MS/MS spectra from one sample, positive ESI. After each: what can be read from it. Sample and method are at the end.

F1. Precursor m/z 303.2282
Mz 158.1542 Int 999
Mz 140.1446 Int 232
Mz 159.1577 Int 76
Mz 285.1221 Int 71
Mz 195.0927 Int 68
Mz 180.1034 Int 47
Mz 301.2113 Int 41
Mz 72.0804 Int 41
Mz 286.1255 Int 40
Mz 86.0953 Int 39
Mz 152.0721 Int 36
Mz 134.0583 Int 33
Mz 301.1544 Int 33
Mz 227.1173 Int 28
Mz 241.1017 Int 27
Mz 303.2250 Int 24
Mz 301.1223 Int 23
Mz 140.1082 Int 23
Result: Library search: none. Ranked ion formulas (unconfirmed): C15H31N2O4+ 0.50. If right, neutral C15H30N2O4, [M+H]+. Assuming C15H31N2O4+: peaks explained: 158.1542 C9H20NO+, 140.1446 C9H18N+, 72.0804 C4H10N+. RT = 138 s

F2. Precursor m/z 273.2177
Mz 175.1443 Int 999 [C8H19N2O2+]
Mz 130.0863 Int 632 [C6H12NO2+]
Mz 273.2181 Int 546 [C14H29N2O3+ (precursor)]
Mz 84.0809 Int 527 [C5H10N+]
Mz 130.1223 Int 428 [C7H16NO+]
Mz 271.1651 Int 382
Mz 187.0502 Int 363
Mz 225.1602 Int 232 [C12H21N2O2+]
Mz 147.0434 Int 216
Mz 230.0559 Int 216
Mz 216.1579 Int 185 [C11H22NO3+]
Mz 103.0551 Int 167 [C8H7+]
Mz 132.0434 Int 122
Mz 114.1273 Int 121 [C7H16N+]
Mz 138.0920 Int 119 [C8H12NO+]
Mz 255.1095 Int 93
Mz 213.0264 Int 86
Mz 166.1653 Int 85
Result: Best ion formula, uncertain: C14H29N2O3+. RT = 140 s.
Possible structures for C14H28N2O3 [M+H]+ (probability): N(6)-(Octanoyl)lysine, CCCCCCCC(=O)NCCCCC(N)C(=O)O: 0.06 | Lys-C8:0, CCCCCCCC(=O)NC(CCCCN)C(=O)O: 0.04 | CC(C)CCCCC(=O)NC(CCCCN)C(=O)O (in silico): 0.03 | something else: 0.87

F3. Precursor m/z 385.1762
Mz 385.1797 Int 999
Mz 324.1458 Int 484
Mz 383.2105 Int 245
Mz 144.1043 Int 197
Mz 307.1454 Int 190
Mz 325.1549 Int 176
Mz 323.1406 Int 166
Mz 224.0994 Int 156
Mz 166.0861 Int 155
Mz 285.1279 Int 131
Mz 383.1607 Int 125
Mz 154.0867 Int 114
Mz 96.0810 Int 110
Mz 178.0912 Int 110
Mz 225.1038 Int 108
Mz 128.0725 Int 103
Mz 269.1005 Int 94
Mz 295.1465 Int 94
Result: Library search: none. No confident formula. Precursor loses C2H4O2 to 325.1549. Fragments with one fitting formula: 96.0810 C6H10N+. RT = 141 s

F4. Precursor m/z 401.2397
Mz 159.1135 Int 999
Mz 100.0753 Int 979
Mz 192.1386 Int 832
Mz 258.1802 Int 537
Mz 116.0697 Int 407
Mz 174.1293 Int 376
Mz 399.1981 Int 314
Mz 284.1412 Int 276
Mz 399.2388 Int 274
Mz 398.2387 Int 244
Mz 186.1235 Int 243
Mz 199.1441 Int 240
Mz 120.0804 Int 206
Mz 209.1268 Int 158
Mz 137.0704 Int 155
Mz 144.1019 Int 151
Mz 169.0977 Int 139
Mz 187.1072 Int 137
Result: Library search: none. No confident formula. Fragments with one fitting formula: 116.0697 C5H10NO2+. RT = 144 s

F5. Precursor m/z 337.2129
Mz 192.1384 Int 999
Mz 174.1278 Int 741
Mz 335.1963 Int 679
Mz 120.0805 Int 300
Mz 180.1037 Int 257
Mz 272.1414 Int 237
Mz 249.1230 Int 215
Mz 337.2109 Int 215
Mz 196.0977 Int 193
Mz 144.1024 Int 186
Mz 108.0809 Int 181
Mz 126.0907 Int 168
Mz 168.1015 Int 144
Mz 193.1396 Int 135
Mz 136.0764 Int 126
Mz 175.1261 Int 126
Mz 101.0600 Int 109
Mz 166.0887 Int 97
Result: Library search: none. Ranked ion formulas (unconfirmed): C18H29N2O4+ 0.40. Fragments with one fitting formula: 174.1278 C12H16N+, 108.0809 C7H10N+. RT = 149 s

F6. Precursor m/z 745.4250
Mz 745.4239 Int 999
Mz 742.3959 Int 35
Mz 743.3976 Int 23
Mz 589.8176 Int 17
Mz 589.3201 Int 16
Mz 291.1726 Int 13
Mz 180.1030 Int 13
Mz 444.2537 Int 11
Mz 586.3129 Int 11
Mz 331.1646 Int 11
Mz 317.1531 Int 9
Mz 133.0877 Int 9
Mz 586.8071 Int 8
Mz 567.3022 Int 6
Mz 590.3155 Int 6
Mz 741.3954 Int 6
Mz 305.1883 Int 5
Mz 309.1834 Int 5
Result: Best ion formula, uncertain: C32H66NaO17+. Another ion of the same compound would help confirm this. RT = 163 s

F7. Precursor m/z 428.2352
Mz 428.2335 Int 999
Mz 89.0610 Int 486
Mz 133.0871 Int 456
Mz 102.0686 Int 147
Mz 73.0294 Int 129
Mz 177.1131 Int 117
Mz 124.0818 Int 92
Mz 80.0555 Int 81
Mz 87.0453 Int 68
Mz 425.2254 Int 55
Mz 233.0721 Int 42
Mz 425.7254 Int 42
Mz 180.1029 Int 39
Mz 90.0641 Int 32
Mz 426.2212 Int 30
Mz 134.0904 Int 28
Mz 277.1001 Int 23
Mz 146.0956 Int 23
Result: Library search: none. No confident formula. Fragments with one fitting formula: 89.0610 C4H9O2+, 87.0453 C4H7O2+, 73.0294 C3H5O2+. RT = 164 s

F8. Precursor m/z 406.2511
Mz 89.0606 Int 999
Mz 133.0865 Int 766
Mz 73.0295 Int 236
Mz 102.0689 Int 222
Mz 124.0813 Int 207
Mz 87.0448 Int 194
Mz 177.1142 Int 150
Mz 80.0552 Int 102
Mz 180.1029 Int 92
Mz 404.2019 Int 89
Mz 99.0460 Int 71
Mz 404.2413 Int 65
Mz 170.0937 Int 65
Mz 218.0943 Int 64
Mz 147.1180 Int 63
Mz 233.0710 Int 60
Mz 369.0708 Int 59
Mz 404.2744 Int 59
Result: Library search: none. No confident formula. Fragments with one fitting formula: 147.1180 C11H15+, 89.0606 C4H9O2+, 87.0448 C4H7O2+, 73.0295 C3H5O2+. RT = 164 s

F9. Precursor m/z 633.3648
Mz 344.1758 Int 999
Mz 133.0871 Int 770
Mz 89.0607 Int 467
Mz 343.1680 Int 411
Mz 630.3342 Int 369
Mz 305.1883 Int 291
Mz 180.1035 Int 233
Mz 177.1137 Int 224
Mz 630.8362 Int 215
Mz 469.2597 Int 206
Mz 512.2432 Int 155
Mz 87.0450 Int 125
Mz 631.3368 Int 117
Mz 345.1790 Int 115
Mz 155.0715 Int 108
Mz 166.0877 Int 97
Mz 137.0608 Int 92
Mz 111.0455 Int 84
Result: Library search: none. No confident formula. Fragments with one fitting formula: 111.0455 C6H7O2+, 89.0607 C4H9O2+, 87.0450 C4H7O2+. RT = 165 s

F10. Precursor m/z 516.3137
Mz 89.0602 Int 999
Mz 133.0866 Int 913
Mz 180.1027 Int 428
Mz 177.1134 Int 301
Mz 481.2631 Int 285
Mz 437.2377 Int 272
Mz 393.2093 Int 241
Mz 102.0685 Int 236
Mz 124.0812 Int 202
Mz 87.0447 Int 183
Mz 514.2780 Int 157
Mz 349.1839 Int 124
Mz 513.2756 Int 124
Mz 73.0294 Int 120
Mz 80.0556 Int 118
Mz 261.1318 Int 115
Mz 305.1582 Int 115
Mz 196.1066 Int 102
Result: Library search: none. No confident formula. Fragments with one fitting formula: 89.0602 C4H9O2+, 87.0447 C4H7O2+, 73.0294 C3H5O2+. RT = 169 s

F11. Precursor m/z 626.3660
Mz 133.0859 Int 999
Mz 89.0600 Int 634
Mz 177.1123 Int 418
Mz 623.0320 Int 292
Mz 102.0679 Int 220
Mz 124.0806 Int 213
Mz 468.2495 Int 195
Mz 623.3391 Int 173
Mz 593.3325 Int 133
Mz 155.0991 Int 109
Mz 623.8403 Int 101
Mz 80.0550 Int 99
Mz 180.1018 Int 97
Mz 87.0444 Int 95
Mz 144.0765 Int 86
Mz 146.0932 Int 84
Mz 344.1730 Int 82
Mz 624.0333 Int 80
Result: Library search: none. No confident formula. Fragments with one fitting formula: 89.0600 C4H9O2+, 87.0444 C4H7O2+. RT = 171 s

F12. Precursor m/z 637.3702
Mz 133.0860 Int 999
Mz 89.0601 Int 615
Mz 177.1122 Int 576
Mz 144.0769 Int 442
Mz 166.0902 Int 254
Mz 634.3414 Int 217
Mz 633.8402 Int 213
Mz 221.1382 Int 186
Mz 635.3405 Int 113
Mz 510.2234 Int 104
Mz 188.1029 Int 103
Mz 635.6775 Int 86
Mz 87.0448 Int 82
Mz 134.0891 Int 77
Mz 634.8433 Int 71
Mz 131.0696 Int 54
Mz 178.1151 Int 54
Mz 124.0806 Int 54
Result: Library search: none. No confident formula. Fragments with one fitting formula: 89.0601 C4H9O2+, 87.0448 C4H7O2+. RT = 171 s

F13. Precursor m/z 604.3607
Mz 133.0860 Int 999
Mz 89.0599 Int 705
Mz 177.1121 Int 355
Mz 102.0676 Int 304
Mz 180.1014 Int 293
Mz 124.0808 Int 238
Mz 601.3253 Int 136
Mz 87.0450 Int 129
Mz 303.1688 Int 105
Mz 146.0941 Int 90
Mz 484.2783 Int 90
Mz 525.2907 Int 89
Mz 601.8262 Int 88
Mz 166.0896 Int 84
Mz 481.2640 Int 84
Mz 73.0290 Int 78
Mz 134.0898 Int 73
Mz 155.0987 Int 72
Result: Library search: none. No confident formula. Fragments with one fitting formula: 89.0599 C4H9O2+, 87.0450 C4H7O2+, 73.0290 C3H5O2+. RT = 172 s

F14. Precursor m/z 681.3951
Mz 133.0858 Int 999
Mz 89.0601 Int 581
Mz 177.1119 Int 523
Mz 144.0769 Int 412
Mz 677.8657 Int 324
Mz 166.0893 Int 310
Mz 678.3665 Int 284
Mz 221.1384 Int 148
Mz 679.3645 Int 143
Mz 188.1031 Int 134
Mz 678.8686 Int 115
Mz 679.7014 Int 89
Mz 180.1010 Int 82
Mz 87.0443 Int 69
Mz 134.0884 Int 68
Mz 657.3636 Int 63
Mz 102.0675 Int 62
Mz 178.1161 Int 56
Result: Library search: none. No confident formula. Fragments with one fitting formula: 89.0601 C4H9O2+, 87.0443 C4H7O2+. RT = 173 s

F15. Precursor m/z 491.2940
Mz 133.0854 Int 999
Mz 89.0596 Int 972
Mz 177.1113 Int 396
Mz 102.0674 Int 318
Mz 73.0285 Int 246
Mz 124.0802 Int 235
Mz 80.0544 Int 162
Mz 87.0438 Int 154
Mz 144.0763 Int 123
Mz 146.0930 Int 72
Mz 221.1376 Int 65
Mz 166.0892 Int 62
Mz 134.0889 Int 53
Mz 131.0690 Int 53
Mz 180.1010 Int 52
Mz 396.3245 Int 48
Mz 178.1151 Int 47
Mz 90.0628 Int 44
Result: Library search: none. No confident formula. Fragments with one fitting formula: 89.0596 C4H9O2+, 87.0438 C4H7O2+, 73.0285 C3H5O2+. RT = 174 s
